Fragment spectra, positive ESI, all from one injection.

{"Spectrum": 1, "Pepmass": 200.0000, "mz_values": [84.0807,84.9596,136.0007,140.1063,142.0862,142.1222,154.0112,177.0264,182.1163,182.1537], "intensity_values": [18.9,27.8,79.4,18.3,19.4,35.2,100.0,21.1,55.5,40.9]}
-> Not annotated. Observed at 0.6 min.

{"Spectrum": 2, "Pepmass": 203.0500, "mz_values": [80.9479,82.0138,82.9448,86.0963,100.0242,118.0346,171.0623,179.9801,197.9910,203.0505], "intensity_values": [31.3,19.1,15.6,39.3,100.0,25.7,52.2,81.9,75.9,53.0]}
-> Not annotated. Observed at 0.6 min.

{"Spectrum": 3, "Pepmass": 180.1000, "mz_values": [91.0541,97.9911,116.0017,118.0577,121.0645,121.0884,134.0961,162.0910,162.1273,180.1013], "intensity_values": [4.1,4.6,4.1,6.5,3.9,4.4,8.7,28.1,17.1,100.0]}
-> Low-mass fragments fit 134.0961 C9H12N+, 121.0645 C8H9O+, 91.0541 C7H7+. Observed at 0.6 min.

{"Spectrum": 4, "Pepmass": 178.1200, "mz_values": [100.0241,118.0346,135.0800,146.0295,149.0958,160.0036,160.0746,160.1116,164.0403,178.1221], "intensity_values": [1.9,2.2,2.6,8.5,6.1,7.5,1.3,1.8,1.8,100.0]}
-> C11H16NO+; most likely C11H15NO as [M+H]+. No structure assigned. Observed at 0.7 min.

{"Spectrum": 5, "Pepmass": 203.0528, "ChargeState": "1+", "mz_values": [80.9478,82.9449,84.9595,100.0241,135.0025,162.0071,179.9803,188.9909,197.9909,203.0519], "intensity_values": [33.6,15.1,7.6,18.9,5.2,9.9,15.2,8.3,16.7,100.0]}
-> Ion formula probably C6H12NaO6+. Observed at 0.8 min.

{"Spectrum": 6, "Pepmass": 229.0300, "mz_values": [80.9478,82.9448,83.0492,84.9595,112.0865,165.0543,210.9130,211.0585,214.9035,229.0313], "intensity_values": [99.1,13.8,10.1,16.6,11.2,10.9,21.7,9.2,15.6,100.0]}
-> Not annotated. Observed at 0.8 min.

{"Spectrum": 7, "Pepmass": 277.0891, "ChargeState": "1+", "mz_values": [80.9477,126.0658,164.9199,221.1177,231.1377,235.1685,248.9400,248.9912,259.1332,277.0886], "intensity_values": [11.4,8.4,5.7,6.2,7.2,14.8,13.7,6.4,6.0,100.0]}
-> Low-mass fragments fit 126.0658 C5H8N3O+. Observed at 0.8 min.

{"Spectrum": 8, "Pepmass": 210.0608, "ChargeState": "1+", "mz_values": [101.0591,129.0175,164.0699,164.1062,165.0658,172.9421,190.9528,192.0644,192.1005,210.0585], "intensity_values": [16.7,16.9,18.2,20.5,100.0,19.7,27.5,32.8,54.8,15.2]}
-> Ion formula probably C6H12NO7+. The call may need more than this one scan. Observed at 0.8 min.

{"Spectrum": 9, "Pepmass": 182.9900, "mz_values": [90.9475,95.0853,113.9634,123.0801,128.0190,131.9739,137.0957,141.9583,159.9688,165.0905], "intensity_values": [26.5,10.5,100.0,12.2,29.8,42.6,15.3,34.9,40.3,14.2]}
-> Likely inorganic or metal-containing ion. Observed at 0.8 min.

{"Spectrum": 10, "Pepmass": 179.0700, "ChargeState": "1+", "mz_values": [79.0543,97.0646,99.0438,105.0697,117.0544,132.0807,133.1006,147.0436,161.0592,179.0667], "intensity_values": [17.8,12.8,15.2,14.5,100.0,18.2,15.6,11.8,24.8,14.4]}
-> The ion is C10H11O3+. Observed at 0.8 min.

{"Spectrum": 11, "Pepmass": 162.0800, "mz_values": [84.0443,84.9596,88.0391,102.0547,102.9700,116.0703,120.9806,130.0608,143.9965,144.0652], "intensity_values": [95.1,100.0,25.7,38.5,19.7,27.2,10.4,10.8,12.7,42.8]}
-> Not annotated. Observed at 0.9 min.

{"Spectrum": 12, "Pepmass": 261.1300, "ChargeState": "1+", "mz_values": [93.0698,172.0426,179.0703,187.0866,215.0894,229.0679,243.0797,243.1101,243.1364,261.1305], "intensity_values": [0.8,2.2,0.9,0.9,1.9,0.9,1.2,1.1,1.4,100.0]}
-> Ion formula probably C10H22NaO6+. This ion alone may not settle the call. Observed at 1.5 min.

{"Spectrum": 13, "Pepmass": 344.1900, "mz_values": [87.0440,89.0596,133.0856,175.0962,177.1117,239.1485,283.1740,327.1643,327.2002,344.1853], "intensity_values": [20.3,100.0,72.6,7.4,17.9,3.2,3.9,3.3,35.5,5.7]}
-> Low-mass fragments fit 89.0596 C4H9O2+, 87.0440 C4H7O2+. Commonly read as 89.0596 (polyethylene glycol unit), though other structures fit. Observed at 2.8 min.

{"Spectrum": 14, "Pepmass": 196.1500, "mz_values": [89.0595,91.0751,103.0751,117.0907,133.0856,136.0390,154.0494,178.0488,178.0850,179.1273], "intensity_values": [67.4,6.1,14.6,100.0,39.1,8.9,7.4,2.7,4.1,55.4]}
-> No annotation. Observed at 2.9 min.

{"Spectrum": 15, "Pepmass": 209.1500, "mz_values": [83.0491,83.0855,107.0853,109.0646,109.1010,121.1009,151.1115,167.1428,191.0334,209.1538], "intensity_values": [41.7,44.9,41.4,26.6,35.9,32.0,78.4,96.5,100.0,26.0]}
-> Low-mass fragments fit 167.1428 C11H19O+, 83.0855 C6H11+. Observed at 3.1 min.

{"Spectrum": 16, "Pepmass": 275.1961, "ChargeState": "1+", "mz_values": [100.1119,148.0965,151.0746,165.0904,179.0700,193.0854,211.0960,239.0919,257.0912,257.1281], "intensity_values": [100.0,11.4,5.0,5.0,4.9,6.1,7.0,7.0,7.7,12.8], "ion": ["C6H14N+","C6H14NO3+","C9H11O2+","C10H13O2+","","","","","",""]}
-> Ion formula probably C13H27N2O4+. Likely class: Carboxylic acids and derivatives. Observed at 3.2 min.

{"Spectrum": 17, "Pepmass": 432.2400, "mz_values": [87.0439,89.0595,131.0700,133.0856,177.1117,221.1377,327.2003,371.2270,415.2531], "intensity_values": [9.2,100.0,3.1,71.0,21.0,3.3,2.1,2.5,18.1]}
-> Low-mass fragments fit 89.0595 C4H9O2+, 87.0439 C4H7O2+. Commonly read as 89.0595 (polyethylene glycol unit), though other structures fit. Ranked ion formulas (unconfirmed): C21H38NO6S+ (68% of fragment height). Observed at 3.5 min.

{"Spectrum": 18, "Pepmass": 267.1796, "ChargeState": "1+", "mz_values": [89.0596,99.0439,103.0751,117.0908,133.0857,147.1012,203.1055,249.1128,250.1066,267.1765], "intensity_values": [13.7,4.1,100.0,6.9,4.8,11.3,3.4,5.8,4.3,3.6], "ion": ["C4H9O2+","C5H7O2+","C5H11O2+","C6H13O2+","","C7H15O3+","","","",""]}
-> Tentatively 2,5,8,11,14,17-Hexaoxaoctadecane, COCCOCCOCCOCCOCCOC or a related isomer (C12H26O6, [M+H]+). Likely class: Organooxygen compounds. Observed at 3.8 min.
Candidates for C12H26O6 [M+H]+, with the chance of each: 2,5,8,11,14,17-Hexaoxaoctadecane, COCCOCCOCCOCCOCCOC, p=0.31 | not listed, p=0.69

{"Spectrum": 19, "Pepmass": 342.1757, "ChargeState": "1+", "mz_values": [87.0440,89.0596,103.0388,103.0751,113.0595,117.0544,161.0808,261.1113,289.1058,307.1164], "intensity_values": [13.2,6.4,31.3,8.4,13.3,100.0,6.0,4.2,4.7,6.8], "ion": ["C4H7O2+","C4H9O2+","C4H7O3+","C5H11O2+","C6H9O2+","C5H9O3+","C7H13O4+","","",""]}
-> Tentatively COC(=O)COCCOCCOCCOCCOCC(=O)O or a related isomer (C13H24O9, [M+NH4]+). Likely class: Carboxylic acids and derivatives. Observed at 3.8 min.
Candidates for C13H24O9 [M+NH4]+, with the chance of each: COC(=O)COCCOCCOCCOCCOCC(=O)O, p=0.24 | not listed, p=0.76

{"Spectrum": 20, "Pepmass": 197.1169, "ChargeState": "1+", "mz_values": [107.0853,125.0594,133.1008,137.0594,137.0957,151.0751,151.1114,161.0958,179.1062,197.1167], "intensity_values": [17.0,34.0,25.2,100.0,34.7,19.2,15.6,27.8,45.4,31.4], "ion": ["C8H11+","C7H9O2+","","C8H9O2+","C9H13O+","C9H11O2+","C10H15O+","C11H13O+","C11H15O2+","C11H17O3+ (precursor)"]}
-> [M+H]+ of C11H16O3; best candidate, uncertain: Loliolide, CC1(C)CC(O)CC2(C)OC(=O)C=C12. Observed at 4.1 min.
Candidates for C11H16O3 [M+H]+, with the chance of each: Loliolide, CC1(C)CC(O)CC2(C)OC(=O)C=C12, p=0.61 | not listed, p=0.39

{"Spectrum": 21, "Pepmass": 267.1585, "ChargeState": "1+", "mz_values": [99.0438,109.0646,161.0957,189.1267,191.1061,203.1056,231.1372,249.1121,249.1482,267.1579], "intensity_values": [68.7,56.0,62.3,54.6,63.1,62.1,100.0,68.1,93.3,90.5], "ion": ["C5H7O2+","C7H9O+","C11H13O+","C13H17O+","C12H15O2+","C13H15O2+","C15H19O2+","","C15H21O3+","C15H23O4+ (precursor)"]}
-> The ion is C15H23O4+. This scan alone may not settle the call. Observed at 4.2 min.

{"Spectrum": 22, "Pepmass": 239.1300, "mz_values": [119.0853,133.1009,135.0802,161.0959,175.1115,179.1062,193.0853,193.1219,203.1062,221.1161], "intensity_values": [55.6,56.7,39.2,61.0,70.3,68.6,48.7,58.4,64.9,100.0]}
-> Low-mass fragments fit 119.0853 C9H11+. Observed at 4.3 min.

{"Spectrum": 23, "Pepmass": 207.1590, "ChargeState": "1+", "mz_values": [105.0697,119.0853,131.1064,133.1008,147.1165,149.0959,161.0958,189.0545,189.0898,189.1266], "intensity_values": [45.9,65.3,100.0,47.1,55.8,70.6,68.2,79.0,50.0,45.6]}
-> C10H23O4+; most likely C10H22O4 as [M+H]+. No structure assigned. Observed at 4.5 min.

{"Spectrum": 24, "Pepmass": 336.2164, "ChargeState": "1+", "mz_values": [89.0596,90.0628,133.0856,301.1086,318.1344,318.1711,318.2065,319.1194,319.1558,336.2165], "intensity_values": [21.3,4.0,12.2,6.5,7.5,7.7,10.0,7.0,4.3,100.0], "ion": ["","","","","","","C19H28NO3+","","","C19H30NO4+ (precursor)"]}
-> C19H30NO4+; most likely C19H29NO4 as [M+H]+. No structure assigned. Observed at 4.7 min.

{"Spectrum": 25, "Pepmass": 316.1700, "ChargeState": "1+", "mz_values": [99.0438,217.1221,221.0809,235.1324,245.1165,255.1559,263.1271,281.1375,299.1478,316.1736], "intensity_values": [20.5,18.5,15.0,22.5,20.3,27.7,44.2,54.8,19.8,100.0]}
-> Low-mass fragments fit 99.0438 C5H7O2+. Observed at 4.8 min.

{"Spectrum": 26, "Pepmass": 504.3370, "ChargeState": "1+", "mz_values": [87.0440,89.0596,103.0750,109.0647,131.0702,133.0856,147.1012,177.1119,191.1273,487.3103], "intensity_values": [13.7,100.0,9.7,4.3,5.3,73.5,8.3,19.6,3.8,4.6], "ion": ["C4H7O2+","C4H9O2+","C5H11O2+","C7H9O+","C6H11O3+","","C7H15O3+","C8H17O4+","","C22H47O11+"]}
-> [M+NH4]+ of C22H46O11; best candidate, uncertain: CCOCCOCCOCCOCCOCCOCCOCCOCCOCCOCCO. Likely class: Organooxygen compounds. This scan alone may not settle the call. Observed at 4.8 min.
Candidates for C22H46O11 [M+NH4]+, with the chance of each: CCOCCOCCOCCOCCOCCOCCOCCOCCOCCOCCO, p=0.57 | OCCOCCOCCOCCOCCCCOCCOCCOCCOCCOCCO, p=0.03 | not listed, p=0.40

{"Spectrum": 27, "Pepmass": 267.1586, "ChargeState": "1+", "mz_values": [99.0438,109.0645,189.1268,203.1062,203.1426,221.1166,231.1373,249.1114,249.1479,267.1578], "intensity_values": [71.2,56.0,59.8,54.5,55.2,59.1,94.6,64.7,100.0,89.5], "ion": ["C5H7O2+","C7H9O+","C13H17O+","C13H15O2+","C14H19O+","C13H17O3+","C15H19O2+","","C15H21O3+","C15H23O4+ (precursor)"]}
-> The ion is C15H23O4+. This scan alone may not settle the call. Observed at 4.9 min.

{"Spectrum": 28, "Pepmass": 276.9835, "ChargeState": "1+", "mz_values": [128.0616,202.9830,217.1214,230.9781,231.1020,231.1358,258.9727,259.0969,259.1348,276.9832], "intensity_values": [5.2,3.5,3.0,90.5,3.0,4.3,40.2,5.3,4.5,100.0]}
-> Likely inorganic or metal-containing ion. Observed at 5.0 min.

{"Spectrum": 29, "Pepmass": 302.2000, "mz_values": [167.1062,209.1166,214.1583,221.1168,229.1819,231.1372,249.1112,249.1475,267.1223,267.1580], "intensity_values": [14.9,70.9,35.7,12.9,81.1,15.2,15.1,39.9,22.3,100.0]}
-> No annotation. Observed at 5.1 min.

{"Spectrum": 30, "Pepmass": 199.0936, "ChargeState": "1+", "mz_values": [93.0697,99.0438,107.0853,121.1009,125.0958,139.0750,139.1114,163.1114,181.1220,199.0937], "intensity_values": [39.1,51.3,56.8,67.3,56.7,34.7,39.3,37.8,61.4,100.0], "ion": ["C7H9+","C5H7O2+","C8H11+","","C8H13O+","C8H11O2+","","","","C8H16NaO4+ (precursor)"]}
-> Ion formula probably C8H16NaO4+. Observed at 5.2 min.

{"Spectrum": 31, "Pepmass": 309.2264, "ChargeState": "1+", "mz_values": [109.0646,117.0907,149.0595,175.1326,203.1062,245.1168,273.1479,291.1219,291.1587,309.2237], "intensity_values": [21.0,100.0,21.3,20.8,21.6,26.0,26.8,29.5,27.3,34.4], "ion": ["C7H9O+","C6H13O2+","","C9H19O3+","","","","","","C15H33O6+ (precursor)"]}
-> C15H33O6+; most likely C15H32O6 as [M+H]+. No structure assigned. This scan alone may not settle the call. Observed at 5.2 min.

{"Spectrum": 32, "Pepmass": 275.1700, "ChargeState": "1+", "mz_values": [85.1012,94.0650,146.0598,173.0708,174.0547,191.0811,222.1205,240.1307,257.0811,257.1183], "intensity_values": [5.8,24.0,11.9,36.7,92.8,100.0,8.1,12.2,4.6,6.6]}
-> Low-mass fragments fit 94.0650 C6H8N+. Observed at 5.4 min.

{"Spectrum": 33, "Pepmass": 394.2585, "ChargeState": "1+", "mz_values": [93.0698,107.0854,313.1436,331.1544,341.1393,358.2383,359.1498,376.2487,377.1602,394.2592], "intensity_values": [3.9,4.3,5.9,4.5,6.2,10.4,13.3,29.7,9.0,100.0], "ion": ["C7H9+","C8H11+","","","","C22H32NO3+","","C22H34NO4+","","C22H36NO5+ (precursor)"]}
-> C22H36NO5+; most likely C22H35NO5 as [M+H]+. No structure assigned. Observed at 5.4 min.

{"Spectrum": 34, "Pepmass": 354.2848, "ChargeState": "1+", "mz_values": [103.0752,117.0908,131.0701,175.1326,273.1480,301.1431,309.2262,319.1171,319.1536,337.1643], "intensity_values": [14.3,62.4,100.0,21.1,18.3,24.7,33.2,14.1,37.3,24.3], "ion": ["C5H11O2+","C6H13O2+","C6H11O3+","C9H19O3+","","","C15H33O6+","","",""]}
-> Ion formula probably C17H40NO6+. Observed at 5.4 min.
